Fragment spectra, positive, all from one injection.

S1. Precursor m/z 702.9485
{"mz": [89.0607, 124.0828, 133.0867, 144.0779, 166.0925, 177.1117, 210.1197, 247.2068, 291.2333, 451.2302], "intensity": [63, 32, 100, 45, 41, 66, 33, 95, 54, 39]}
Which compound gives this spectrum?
Low-mass fragments fit 89.0607 C4H9O2+. Elutes at 393 s.

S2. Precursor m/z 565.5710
{"mz": [281.2982, 282.2821, 283.2855, 299.3075, 300.3119, 309.3293, 310.3135, 311.3161, 327.3390, 565.5703], "intensity": [16, 100, 21, 24, 6, 13, 99, 22, 22, 8], "annotation": ["C18H37N2+", "C18H36NO+", "", "C18H39N2O+", "", "C20H41N2+", "C20H40NO+", "", "C20H43N2O+", "C36H73N2O2+ precursor"]}
Which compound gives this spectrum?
Likely N-[2-(hexadecanoylamino)ethyl]octadecanamide, CCCCCCCCCCCCCCCCCC(=O)NCCNC(=O)CCCCCCCCCCCCCCC or a close isomer (C36H72N2O2, [M+H]+). (p = 0.73). Elutes at 607 s.
Possible structures for C36H72N2O2 [M+H]+ (probability): N-[2-(hexadecanoylamino)ethyl]octadecanamide, CCCCCCCCCCCCCCCCCC(=O)NCCNC(=O)CCCCCCCCCCCCCCC (0.73); something else (0.27)

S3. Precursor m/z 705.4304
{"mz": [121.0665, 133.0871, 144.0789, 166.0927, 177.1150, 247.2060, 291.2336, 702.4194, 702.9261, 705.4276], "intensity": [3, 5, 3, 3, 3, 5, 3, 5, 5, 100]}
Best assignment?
Low-mass fragments fit 121.0665 C8H9O+. Elutes at 392 s.

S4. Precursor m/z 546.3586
{"mz": [104.1086, 125.0007, 146.9814, 184.0749, 339.2919, 340.2921, 485.2669, 486.2684, 544.3439, 546.3579], "intensity": [20, 8, 32, 100, 29, 6, 29, 11, 10, 15], "annotation": ["C5H14NO+", "C2H6O4P+", "", "C5H15NO4P+", "C21H39O3+", "", "", "", "", "C28H53NO7P+ precursor"]}
What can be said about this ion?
C28H53NO7P+; most likely C28H52NO7P as [M+H]+. No structure assigned. (p = 0.84). Elutes at 375 s.

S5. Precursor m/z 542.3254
{"mz": [104.1079, 125.0011, 146.9833, 184.0753, 185.0766, 258.1123, 337.2746, 483.2502, 484.2506, 526.3290], "intensity": [20, 8, 4, 100, 5, 3, 3, 24, 7, 6], "annotation": ["C5H14NO+", "", "C2H5NaO4P+", "", "", "", "", "C23H41NaO7P+ loss of C3H9N", "", ""]}
Which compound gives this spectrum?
Best ion formula, uncertain: C26H50NNaO7P+. (p = 0.87). Elutes at 364 s.

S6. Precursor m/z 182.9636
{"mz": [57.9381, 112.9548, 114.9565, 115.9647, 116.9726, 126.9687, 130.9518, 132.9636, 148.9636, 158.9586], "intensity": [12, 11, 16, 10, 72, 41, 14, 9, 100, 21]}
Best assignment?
Reads as inorganic or metal-containing ion. (p = 0.80). Elutes at 731 s.

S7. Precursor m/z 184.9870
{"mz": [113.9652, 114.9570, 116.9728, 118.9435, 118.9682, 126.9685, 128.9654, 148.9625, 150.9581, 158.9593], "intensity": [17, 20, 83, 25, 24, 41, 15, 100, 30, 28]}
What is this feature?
Reads as inorganic or metal-containing ion. (p = 0.80). Elutes at 733 s.

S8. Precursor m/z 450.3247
{"mz": [135.1181, 147.1177, 161.1333, 201.1662, 215.1828, 321.2600, 339.2707, 340.2744, 414.3034, 415.3075], "intensity": [19, 21, 19, 40, 26, 41, 67, 24, 100, 35], "annotation": ["C10H15+", "C11H15+", "C12H17+", "C15H21+", "", "C24H33+", "C24H35O+", "", "C26H40NO3+ loss of 2 H2O", ""]}
Annotation?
Likely Glycoursodeoxycholic acid, CC(CCC(=O)NCC(=O)O)C1CCC2C3C(O)CC4CC(O)CCC4(C)C3CCC12C (C26H43NO5, [M+H]+). (p = 0.83). Elutes at 308 s.
Possible structures for C26H43NO5 [M+H]+ (probability): Glycoursodeoxycholic acid, CC(CCC(=O)NCC(=O)O)C1CCC2C3C(O)CC4CC(O)CCC4(C)C3CCC12C (0.83); glycodeoxycholic acid, CC(CCC(=O)NCC(=O)O)C1CCC2C3CCC4CC(O)CCC4(C)C3CC(O)C12C (0.03); something else (0.14)

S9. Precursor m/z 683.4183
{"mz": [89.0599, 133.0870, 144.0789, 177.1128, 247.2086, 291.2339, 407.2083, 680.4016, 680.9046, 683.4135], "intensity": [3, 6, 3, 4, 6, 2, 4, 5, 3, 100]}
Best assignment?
Low-mass fragments fit 89.0599 C4H9O2+. Elutes at 393 s.

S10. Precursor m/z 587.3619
{"mz": [87.0455, 121.0658, 163.0762, 177.1284, 178.1337, 207.1014, 219.1376, 263.1680, 264.1696, 558.0203], "intensity": [5, 13, 17, 100, 9, 19, 10, 20, 6, 12], "annotation": ["C4H7O2+", "C8H9O+", "C10H11O2+", "C12H17O+", "", "", "", "", "", ""]}
Best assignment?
Best ion formula, uncertain: C34H51O8+. This ion alone may not settle the call. (p = 0.89). Elutes at 425 s.

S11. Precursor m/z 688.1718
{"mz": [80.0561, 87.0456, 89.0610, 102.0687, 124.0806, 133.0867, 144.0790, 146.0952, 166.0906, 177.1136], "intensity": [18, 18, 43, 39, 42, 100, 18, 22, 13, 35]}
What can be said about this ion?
Low-mass fragments fit 89.0610 C4H9O2+. Elutes at 304 s.

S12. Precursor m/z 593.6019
{"mz": [158.9644, 198.8623, 309.3300, 310.3131, 311.3134, 327.3384, 328.3418, 593.5930], "intensity": [4, 6, 18, 100, 26, 24, 10, 6], "annotation": ["", "", "C20H41N2+", "C20H40NO+", "", "C20H43N2O+", "", ""]}
Best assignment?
Likely CCCCCCCCCCCCCCCCCC(=O)NCCNC(=O)CCCCCCCCCCCCCCCCC or a close isomer (C38H76N2O2, [M+H]+). (p = 0.75). Elutes at 634 s.
Possible structures for C38H76N2O2 [M+H]+ (probability): CCCCCCCCCCCCCCCCCC(=O)NCCNC(=O)CCCCCCCCCCCCCCCCC (0.75); something else (0.25)

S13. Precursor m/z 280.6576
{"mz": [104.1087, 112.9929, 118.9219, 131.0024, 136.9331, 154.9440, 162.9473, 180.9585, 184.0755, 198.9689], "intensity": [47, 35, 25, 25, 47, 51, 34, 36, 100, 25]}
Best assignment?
Reads as inorganic or metal-containing ion. (p = 0.80). Elutes at 380 s.

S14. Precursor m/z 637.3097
{"mz": [147.1182, 337.0264, 393.0885, 394.0911, 469.1209, 525.1849, 526.1865, 581.2468, 582.2496, 637.3102], "intensity": [9, 35, 48, 8, 7, 35, 10, 100, 33, 35], "annotation": ["C11H15+", "C11H15O8P2+", "C15H23O8P2+", "", "C21H27O8P2+", "C25H35O8P2+", "", "C29H43O8P2+ loss of C4H8", "", "C33H51O8P2+ precursor"]}
Identity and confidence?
Best ion formula, uncertain: C33H51O8P2+. (p = 0.58). Elutes at 477 s.
Possible structures for C33H50O8P2 [M+H]+ (probability): CC(C)(C)c1ccc(OP2(=O)OCC3(CO2)COP(=O)(Oc2ccc(C(C)(C)C)cc2C(C)(C)C)OC3)c(C(C)(C)C)c1 (0.47); something else (0.53)

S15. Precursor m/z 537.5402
{"mz": [254.2494, 281.2975, 282.2820, 283.2852, 284.2882, 299.3084, 300.3110, 537.5405], "intensity": [1, 13, 100, 20, 2, 19, 5, 3], "annotation": ["", "C18H37N2+", "C18H36NO+", "", "", "C18H39N2O+", "", "C34H69N2O2+ precursor"]}
What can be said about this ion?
Tentatively N-[2-(hexadecanoylamino)ethyl]hexadecanamide, CCCCCCCCCCCCCCCC(=O)NCCNC(=O)CCCCCCCCCCCCCCC or a related isomer (C34H68N2O2, [M+H]+). (p = 0.68). Elutes at 583 s.
Possible structures for C34H68N2O2 [M+H]+ (probability): N-[2-(hexadecanoylamino)ethyl]hexadecanamide, CCCCCCCCCCCCCCCC(=O)NCCNC(=O)CCCCCCCCCCCCCCC (0.68); something else (0.32)

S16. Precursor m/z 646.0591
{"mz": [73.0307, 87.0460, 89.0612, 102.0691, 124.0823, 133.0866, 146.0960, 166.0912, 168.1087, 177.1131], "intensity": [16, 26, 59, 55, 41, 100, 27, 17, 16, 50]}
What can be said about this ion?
Low-mass fragments fit 89.0612 C4H9O2+. Elutes at 305 s.

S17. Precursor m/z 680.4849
{"mz": [439.2040, 440.2105, 495.2682, 496.2702, 551.3318, 552.3382, 607.3965, 608.4009, 663.4556, 664.4597], "intensity": [22, 7, 99, 29, 100, 43, 87, 36, 54, 26], "annotation": ["", "", "C30H40O4P+", "", "C34H48O4P+", "", "C38H56O4P+ loss of C4H11N", "", "", ""]}
Identity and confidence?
Likely Tris(2,4-di-tert-butylphenyl)phosphate, CC(C)(C)c1ccc(OP(=O)(Oc2ccc(C(C)(C)C)cc2C(C)(C)C)Oc2ccc(C(C)(C)C)cc2C(C)(C)C)c(C(C)(C)C)c1 (C42H63O4P, [M+NH4]+). Likely class: Organic phosphoric acids and derivatives. (p = 0.80). Elutes at 626 s.
Possible structures for C42H63O4P [M+NH4]+ (probability): Tris(2,4-di-tert-butylphenyl)phosphate, CC(C)(C)c1ccc(OP(=O)(Oc2ccc(C(C)(C)C)cc2C(C)(C)C)Oc2ccc(C(C)(C)C)cc2C(C)(C)C)c(C(C)(C)C)c1 (0.80); something else (0.20)

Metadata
Organism: Homo sapiens
Acquired on: impact
Sample: clinical group: inflammatory bowel disease; material: intestinal biopsy
Tags: IBD, Biopsy, GNPS, metabolomics
MassIVE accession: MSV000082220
